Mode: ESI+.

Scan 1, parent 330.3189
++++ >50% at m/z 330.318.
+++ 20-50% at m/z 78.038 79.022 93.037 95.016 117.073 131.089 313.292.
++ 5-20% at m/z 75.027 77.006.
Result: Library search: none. Formula: undetermined. Losses from the precursor: NH3 to 313.292. tR 571 s.

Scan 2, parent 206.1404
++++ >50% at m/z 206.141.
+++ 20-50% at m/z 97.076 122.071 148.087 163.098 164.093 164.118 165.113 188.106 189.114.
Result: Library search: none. Formula: undetermined. Losses from the precursor: NH3 to 189.114, C3H6 to 164.093. Low-mass fragments fit 165.113 C7H17O4+, 164.093 C6H14NO4+, 163.098 C7H15O4+, 97.076 C5H9N2+. tR 582 s.

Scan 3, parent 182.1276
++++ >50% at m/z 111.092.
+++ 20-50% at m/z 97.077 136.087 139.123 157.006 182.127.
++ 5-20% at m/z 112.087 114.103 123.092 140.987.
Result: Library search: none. Formula: undetermined. Low-mass fragments fit 123.092 C7H11N2+, 114.103 C5H12N3+, 112.087 C5H10N3+, 111.092 C6H11N2+, 97.077 C5H9N2+. tR 593 s.

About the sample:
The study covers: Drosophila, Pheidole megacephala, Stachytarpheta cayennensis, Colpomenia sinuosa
Mass spectrometer: Q Exactive
Run details: method: C18 reverse phase, positive mode, Q Exactive
Project: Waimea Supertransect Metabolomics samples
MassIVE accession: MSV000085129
